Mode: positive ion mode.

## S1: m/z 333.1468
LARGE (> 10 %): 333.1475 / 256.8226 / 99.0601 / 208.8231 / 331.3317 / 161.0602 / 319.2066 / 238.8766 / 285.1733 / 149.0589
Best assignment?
Composition C20H22NaO3+; not identified further. Another ion of the same compound would help confirm this. tR 7.3 min.

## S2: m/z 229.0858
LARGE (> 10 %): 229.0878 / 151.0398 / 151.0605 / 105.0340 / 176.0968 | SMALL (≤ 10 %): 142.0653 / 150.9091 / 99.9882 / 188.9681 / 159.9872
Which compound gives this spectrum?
C14H13O3+; most likely C14H12O3 as [M+H]+. No structure assigned. tR 7.4 min.

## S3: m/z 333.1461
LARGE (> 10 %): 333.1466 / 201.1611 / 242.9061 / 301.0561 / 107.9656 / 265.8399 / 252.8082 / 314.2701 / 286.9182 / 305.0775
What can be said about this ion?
Composition C20H22NaO3+; not identified further. Another ion of the same compound would help confirm this. Some main peaks are unassigned, so the spectrum may be mixed. tR 7.4 min.

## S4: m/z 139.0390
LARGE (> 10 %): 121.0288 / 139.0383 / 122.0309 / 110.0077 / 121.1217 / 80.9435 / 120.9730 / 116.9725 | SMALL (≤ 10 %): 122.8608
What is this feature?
C7H7O3+; most likely C7H6O3 as [M+H]+. No structure assigned. tR 7.5 min.

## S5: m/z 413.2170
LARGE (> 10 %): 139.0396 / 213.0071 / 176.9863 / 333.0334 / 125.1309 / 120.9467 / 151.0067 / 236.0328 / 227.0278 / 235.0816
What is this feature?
Unassigned. tR 7.5 min.

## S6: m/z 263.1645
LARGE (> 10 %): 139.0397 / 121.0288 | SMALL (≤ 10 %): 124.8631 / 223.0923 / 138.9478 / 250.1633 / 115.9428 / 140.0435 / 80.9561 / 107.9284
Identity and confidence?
Candidate ion formulas, none certain: C16H23O3+ 0.55. If C16H23O3+: fragment formulas: 139.0397 C7H7O3+, 121.0288 C7H5O2+. tR 7.6 min.

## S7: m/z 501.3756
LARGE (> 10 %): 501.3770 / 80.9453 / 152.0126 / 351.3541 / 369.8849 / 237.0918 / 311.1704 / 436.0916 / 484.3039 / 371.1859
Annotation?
Composition C26H54NaO7+; not identified further. Another ion of the same compound would help confirm this. Some main peaks are unassigned, so the spectrum may be mixed. tR 7.6 min.

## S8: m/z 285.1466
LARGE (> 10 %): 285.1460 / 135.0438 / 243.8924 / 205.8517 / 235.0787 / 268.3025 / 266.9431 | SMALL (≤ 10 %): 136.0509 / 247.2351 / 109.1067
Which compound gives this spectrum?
Ion formula probably C16H22NaO3+. A better scan would help confirm this. tR 7.7 min.

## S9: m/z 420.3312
LARGE (> 10 %): 171.1386 [C10H19O2+] / 172.1418 / 139.0388 [C7H7O3+] | SMALL (≤ 10 %): 316.9736 / 121.0290 [C7H5O2+] / 314.9783 / 332.9926 / 100.0955 / 127.1148 / 169.0355
What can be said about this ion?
Ion formula probably C22H46NO6+. Another ion of the same compound would help confirm this. tR 7.7 min.

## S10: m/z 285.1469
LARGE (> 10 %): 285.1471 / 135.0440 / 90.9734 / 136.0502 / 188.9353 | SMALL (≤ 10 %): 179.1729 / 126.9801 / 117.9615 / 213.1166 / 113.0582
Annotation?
Ion formula probably C16H22NaO3+. A better scan would help confirm this. tR 7.7 min.

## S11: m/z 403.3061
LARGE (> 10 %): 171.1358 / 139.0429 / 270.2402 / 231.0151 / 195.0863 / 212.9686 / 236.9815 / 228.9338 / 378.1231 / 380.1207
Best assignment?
Ion formula probably C22H43O6+. A better scan would help confirm this. Some main peaks are unassigned, so the spectrum may be mixed. tR 7.7 min.

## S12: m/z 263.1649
LARGE (> 10 %): 139.0396 [C7H7O3+] / 121.0281 [C7H5O2+] / 125.1326 [C9H17+] | SMALL (≤ 10 %): 140.0418 / 122.0322 / 83.0826 / 140.0725 / 111.9260 / 156.8545 / 220.8591
What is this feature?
Ion formula probably C16H23O3+. Another ion of the same compound would help confirm this. tR 7.7 min.

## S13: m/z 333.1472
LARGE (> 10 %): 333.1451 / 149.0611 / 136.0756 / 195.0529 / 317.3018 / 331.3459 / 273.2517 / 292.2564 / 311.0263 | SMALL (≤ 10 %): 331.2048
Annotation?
Composition C20H22NaO3+; not identified further. Another ion of the same compound would help confirm this. tR 7.9 min.

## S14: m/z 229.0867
LARGE (> 10 %): 229.0865 [C14H13O3+ (precursor)] / 151.0394 [C8H7O3+] / 105.0344 [C7H5O+] / 145.9513 | SMALL (≤ 10 %): 117.9571 / 112.0816 / 213.1282 / 149.1048 / 149.0635
What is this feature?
Tentatively oxybenzone, COc1ccc(C(=O)c2ccccc2)c(O)c1 (C14H12O3, [M+H]+). tR 7.9 min.
Chance of each structure for C14H12O3 [M+H]+: oxybenzone, COc1ccc(C(=O)c2ccccc2)c(O)c1: 0.56 | (2,6-dihydroxy-4-methylphenyl)-phenylmethanone, Cc1cc(O)c(C(=O)c2ccccc2)c(O)c1: 0.07 | (2-hydroxy-5-methoxyphenyl)-phenylmethanone, COc1ccc(O)c(C(=O)c2ccccc2)c1: 0.03 | something else: 0.34

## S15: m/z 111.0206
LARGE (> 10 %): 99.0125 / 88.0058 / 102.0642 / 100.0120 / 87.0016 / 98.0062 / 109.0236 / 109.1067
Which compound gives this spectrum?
Ion formula probably C2H8O3P+. Some main peaks are unassigned, so the spectrum may be mixed. tR 7.9 min.

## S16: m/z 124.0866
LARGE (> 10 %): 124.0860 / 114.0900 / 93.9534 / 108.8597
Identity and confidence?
Ion formula probably C6H10N3+. A better scan would help confirm this. tR 7.9 min.

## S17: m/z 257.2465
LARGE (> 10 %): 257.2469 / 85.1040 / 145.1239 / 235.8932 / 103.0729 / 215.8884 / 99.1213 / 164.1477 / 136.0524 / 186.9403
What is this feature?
Composition C16H33O2+; not identified further. A better scan would help confirm this. Some main peaks are unassigned, so the spectrum may be mixed. tR 7.9 min.

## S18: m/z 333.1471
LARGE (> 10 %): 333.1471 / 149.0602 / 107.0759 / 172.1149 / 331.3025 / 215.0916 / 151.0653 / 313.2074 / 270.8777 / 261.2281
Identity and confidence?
Composition C20H22NaO3+; not identified further. Another ion of the same compound would help confirm this. Some main peaks are unassigned, so the spectrum may be mixed. tR 7.9 min.

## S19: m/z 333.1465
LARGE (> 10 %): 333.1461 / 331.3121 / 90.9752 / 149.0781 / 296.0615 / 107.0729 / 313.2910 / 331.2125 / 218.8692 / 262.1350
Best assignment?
Composition C20H22NaO3+; not identified further. Another ion of the same compound would help confirm this. Some main peaks are unassigned, so the spectrum may be mixed. tR 7.9 min.

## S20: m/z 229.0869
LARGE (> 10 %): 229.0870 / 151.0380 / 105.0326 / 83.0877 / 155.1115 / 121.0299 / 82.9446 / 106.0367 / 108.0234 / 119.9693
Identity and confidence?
C14H13O3+; most likely C14H12O3 as [M+H]+. No structure assigned. tR 8.0 min.

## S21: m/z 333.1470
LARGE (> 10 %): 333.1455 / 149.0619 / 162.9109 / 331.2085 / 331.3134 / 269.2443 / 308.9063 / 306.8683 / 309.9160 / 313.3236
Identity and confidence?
Composition C20H22NaO3+; not identified further. Another ion of the same compound would help confirm this. Some main peaks are unassigned, so the spectrum may be mixed. tR 8.0 min.

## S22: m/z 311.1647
LARGE (> 10 %): 311.1649 [C20H23O3+ (precursor)] / 161.0962 [C11H13O+ (*C(=O)c1ccc(C(C)(C)C)cc1)] / 135.0447 [C8H7O2+ methylenedioxybenzyl or methoxybenzoyl] | SMALL (≤ 10 %): 177.0549 [C10H9O3+ (*C(=O)CC(=O)c1ccc(OC)cc1)] / 136.0446 / 105.0706 [C8H9+] / 271.8897 / 147.0534 / 162.0996 / 255.1038
Identity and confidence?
[M+H]+ of C20H22O3, probably Avobenzone, COc1ccc(C(=O)CC(=O)c2ccc(C(C)(C)C)cc2)cc1. Class: Linear 1,3-diarylpropanoids. tR 8.0 min.
Chance of each structure for C20H22O3 [M+H]+: Avobenzone, COc1ccc(C(=O)CC(=O)c2ccc(C(C)(C)C)cc2)cc1: 0.74 | something else: 0.26

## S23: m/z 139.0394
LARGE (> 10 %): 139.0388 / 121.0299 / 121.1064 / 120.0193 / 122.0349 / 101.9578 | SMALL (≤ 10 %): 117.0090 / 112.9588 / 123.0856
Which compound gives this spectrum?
C7H7O3+; most likely C7H6O3 as [M+H]+. No structure assigned. tR 8.1 min.

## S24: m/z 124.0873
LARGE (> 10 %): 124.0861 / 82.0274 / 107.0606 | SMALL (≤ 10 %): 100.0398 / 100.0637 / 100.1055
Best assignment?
C6H10N3+; most likely C6H9N3 as [M+H]+. No structure assigned. tR 8.1 min.

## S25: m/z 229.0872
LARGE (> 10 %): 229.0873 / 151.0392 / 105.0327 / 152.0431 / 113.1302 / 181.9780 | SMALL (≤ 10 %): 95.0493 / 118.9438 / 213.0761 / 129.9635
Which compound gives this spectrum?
C14H13O3+; most likely C14H12O3 as [M+H]+. No structure assigned. tR 8.3 min.

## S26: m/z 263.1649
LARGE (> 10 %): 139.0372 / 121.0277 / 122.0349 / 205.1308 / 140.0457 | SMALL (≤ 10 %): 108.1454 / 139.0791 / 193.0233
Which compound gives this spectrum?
Ion formula probably C16H23O3+. A better scan would help confirm this. Some main peaks are unassigned, so the spectrum may be mixed. tR 8.3 min.

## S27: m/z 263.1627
LARGE (> 10 %): 139.0391 [C7H7O3+] / 121.0289 [C7H5O2+] / 129.0515 / 122.0313 / 125.1261 / 207.1026 [C12H15O3+] / 80.9452 / 233.8973 / 140.0417 | SMALL (≤ 10 %): 149.9701
What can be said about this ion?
Ion formula probably C16H23O3+. A better scan would help confirm this. tR 8.3 min.

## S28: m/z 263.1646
LARGE (> 10 %): 139.0389 [C7H7O3+] / 206.1340 / 121.0232 / 251.9111 / 174.8773 | SMALL (≤ 10 %): 139.1234 / 150.1894 / 140.0723
What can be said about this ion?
Ion formula probably C16H23O3+. tR 8.3 min.
Chance of each structure for C16H22O3 [M+H]+: ethyl 4-hept-6-enoxybenzoate, C=CCCCCCOc1ccc(C(=O)OCC)cc1: 0.08 | [(E)-non-2-enyl] 4-hydroxybenzoate, CCCCCCC=CCOC(=O)c1ccc(O)cc1: 0.03 | CC(C)=CCCC(C)=CCc1c(O)cc(C)oc1=O: 0.03 | something else: 0.86

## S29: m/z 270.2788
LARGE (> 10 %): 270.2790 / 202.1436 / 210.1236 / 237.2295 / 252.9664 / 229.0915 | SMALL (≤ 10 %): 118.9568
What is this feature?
Ion formula probably C17H36NO+. A better scan would help confirm this. tR 8.4 min.

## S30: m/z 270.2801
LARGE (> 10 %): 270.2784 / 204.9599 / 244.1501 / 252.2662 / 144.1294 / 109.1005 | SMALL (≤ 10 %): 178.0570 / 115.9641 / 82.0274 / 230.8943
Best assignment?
Ion formula probably C17H36NO+. A better scan would help confirm this. tR 8.5 min.

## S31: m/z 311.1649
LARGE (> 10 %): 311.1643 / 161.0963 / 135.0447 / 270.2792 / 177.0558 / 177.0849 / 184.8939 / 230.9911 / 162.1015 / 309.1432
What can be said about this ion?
[M+H]+ of C20H22O3, probably Avobenzone, COc1ccc(C(=O)CC(=O)c2ccc(C(C)(C)C)cc2)cc1. tR 8.5 min.

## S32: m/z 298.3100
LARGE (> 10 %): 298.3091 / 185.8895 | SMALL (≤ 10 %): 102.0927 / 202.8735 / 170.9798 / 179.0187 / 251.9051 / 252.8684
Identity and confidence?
Ion formula probably C19H40NO+. tR 8.5 min.

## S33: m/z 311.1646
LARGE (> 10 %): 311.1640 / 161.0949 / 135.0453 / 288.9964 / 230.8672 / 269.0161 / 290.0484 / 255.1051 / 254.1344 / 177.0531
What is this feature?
Tentatively Avobenzone, COc1ccc(C(=O)CC(=O)c2ccc(C(C)(C)C)cc2)cc1 (C20H22O3, [M+H]+). tR 8.6 min.

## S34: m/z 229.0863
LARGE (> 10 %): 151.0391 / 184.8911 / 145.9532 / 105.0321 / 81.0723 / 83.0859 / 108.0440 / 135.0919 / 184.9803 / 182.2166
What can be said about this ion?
Precursor loses C6H6 to 151.0391. tR 8.6 min.

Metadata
Study organism: Homo sapiens
Mass spectrometer: maXis
Material: personal beauty product
Method: UPLC-Q-TOF maXis positive mode
Project: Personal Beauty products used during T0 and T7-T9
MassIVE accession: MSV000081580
